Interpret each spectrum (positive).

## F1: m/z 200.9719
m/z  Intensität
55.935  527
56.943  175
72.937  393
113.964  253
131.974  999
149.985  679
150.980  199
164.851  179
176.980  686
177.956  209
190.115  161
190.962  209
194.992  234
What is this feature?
Likely inorganic or metal-containing ion. The spectrum may be mixed. RT = 354 s Collision energy 40.

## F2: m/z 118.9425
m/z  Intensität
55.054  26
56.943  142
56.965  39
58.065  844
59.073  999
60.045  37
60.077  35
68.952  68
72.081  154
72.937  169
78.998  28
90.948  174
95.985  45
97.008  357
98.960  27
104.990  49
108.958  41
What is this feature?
Reads as iron adduct ion (FeCH3O3+). The spectrum may be mixed. RT = 353 s Collision energy 40.

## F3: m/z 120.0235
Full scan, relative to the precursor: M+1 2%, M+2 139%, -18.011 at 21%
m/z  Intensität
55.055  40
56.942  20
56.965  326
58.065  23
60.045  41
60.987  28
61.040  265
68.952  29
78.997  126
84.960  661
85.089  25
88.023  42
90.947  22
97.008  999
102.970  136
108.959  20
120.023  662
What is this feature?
Likely inorganic or metal-containing ion. This scan alone may not settle the call. RT = 355 s Collision energy 40.

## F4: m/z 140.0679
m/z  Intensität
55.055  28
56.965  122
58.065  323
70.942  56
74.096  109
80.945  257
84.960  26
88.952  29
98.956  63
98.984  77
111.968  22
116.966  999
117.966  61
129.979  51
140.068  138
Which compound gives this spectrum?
Likely inorganic or metal-containing ion. The spectrum may be mixed. RT = 355 s Collision energy 40.

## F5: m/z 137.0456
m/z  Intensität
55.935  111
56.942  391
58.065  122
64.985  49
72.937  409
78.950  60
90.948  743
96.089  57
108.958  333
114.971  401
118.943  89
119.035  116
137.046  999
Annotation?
Best ion formula, uncertain: C5H5N4O+. May be an in-source fragment. Much of the strong signal is not assigned to this ion. The spectrum may be mixed. RT = 354 s Collision energy 40.

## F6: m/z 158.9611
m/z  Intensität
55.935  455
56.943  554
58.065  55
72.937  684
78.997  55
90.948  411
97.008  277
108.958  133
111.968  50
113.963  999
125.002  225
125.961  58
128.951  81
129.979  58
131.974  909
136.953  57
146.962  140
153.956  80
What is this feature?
Likely inorganic or metal-containing ion. RT = 354 s Collision energy 40.

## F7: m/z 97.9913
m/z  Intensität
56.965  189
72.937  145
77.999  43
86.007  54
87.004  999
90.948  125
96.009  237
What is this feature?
Likely inorganic or metal-containing ion. This scan alone may not settle the call. The spectrum may be mixed. RT = 356 s Collision energy 40.

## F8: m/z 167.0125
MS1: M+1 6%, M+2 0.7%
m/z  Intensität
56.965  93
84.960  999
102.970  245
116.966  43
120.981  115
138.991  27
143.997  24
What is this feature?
Reads as calcium adduct ion (CaC5H7N2O2+). RT = 353 s Collision energy 40.

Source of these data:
Source: Canis lupus familiaris
Instrument: Thermo Q Exactive Orbitrap
Sample: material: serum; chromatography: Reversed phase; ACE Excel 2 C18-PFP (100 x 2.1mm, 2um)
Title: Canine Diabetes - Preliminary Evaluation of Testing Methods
